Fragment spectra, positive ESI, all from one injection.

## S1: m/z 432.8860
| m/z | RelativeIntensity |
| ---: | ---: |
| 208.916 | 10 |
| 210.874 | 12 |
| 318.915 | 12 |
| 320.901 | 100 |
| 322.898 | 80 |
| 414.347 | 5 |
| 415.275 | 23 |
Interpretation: Reads as inorganic or metal-containing ion. This scan alone may not settle the call. (p = 0.78). Retention 4569 s.

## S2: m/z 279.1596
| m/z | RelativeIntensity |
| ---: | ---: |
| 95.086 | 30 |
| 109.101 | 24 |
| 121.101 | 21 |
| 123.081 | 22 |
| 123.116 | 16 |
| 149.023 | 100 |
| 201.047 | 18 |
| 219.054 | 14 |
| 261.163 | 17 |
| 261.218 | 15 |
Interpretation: Main product ions: 149.023 C8H5O3+, 109.101 C8H13+, 95.086 C7H11+. Likely formula C16H22O4 ([M+H]+, ion C16H23O4+). Class: Benzene and substituted derivatives. (p = 0.95). Retention 4569 s.
Ranked candidates for C16H22O4 [M+H]+: Dibutyl phthalate, CCCCOC(=O)c1ccccc1C(=O)OCCCC 16% | Diisobutyl phthalate, CC(C)COC(=O)c1ccccc1C(=O)OCC(C)C 3% | none of these 81%

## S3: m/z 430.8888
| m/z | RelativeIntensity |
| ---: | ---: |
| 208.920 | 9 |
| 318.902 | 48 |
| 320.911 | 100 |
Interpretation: Reads as inorganic or metal-containing ion. This scan alone may not settle the call. (p = 0.77). Retention 4573 s.

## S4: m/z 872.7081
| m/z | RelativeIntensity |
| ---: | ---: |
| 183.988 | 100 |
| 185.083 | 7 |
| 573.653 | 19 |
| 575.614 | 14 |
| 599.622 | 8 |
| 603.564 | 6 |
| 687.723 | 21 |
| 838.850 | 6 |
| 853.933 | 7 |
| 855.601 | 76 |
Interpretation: Best ion formula, uncertain: C50H99NO8P+. This scan alone may not settle the call. Retention 4574 s.

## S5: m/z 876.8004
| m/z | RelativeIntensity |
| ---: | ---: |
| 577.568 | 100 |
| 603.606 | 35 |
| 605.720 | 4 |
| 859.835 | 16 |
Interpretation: Ion formula C55H106NO6+; adduct and structure open. This scan alone may not settle the call. Retention 4580 s.

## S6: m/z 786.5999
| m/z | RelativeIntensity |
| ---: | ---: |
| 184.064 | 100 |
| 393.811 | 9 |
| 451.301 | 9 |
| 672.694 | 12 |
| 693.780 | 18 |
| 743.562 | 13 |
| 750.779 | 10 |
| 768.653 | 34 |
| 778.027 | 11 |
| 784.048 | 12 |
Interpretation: Best ion formula, uncertain: C44H85NO8P+. Class: Glycerophospholipids. (p = 0.58). Retention 4582 s.

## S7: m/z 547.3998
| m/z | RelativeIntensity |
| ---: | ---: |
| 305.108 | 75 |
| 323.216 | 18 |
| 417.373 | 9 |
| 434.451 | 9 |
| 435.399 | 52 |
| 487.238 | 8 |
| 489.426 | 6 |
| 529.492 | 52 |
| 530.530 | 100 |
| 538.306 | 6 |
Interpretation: Ion formula C33H55O6+; adduct and structure open. This scan alone may not settle the call. Much of the strong signal is not assigned to this ion. Retention 4584 s.

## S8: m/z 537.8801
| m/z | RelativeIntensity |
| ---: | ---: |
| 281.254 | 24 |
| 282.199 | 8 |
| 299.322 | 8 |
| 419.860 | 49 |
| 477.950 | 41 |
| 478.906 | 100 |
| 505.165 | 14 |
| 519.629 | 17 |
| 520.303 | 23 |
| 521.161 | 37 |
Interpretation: Reads as inorganic or metal-containing ion. This scan alone may not settle the call. (p = 0.78). Retention 4589 s.

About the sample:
Organism or sample type: Homo sapiens
Acquired on: LTQ Orbitrap Velos
Extract: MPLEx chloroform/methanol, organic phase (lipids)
Material: cultured lung cells, lipid extract
Strain: Calu-3
Treatment: mock infection
Time: 48 h
Method: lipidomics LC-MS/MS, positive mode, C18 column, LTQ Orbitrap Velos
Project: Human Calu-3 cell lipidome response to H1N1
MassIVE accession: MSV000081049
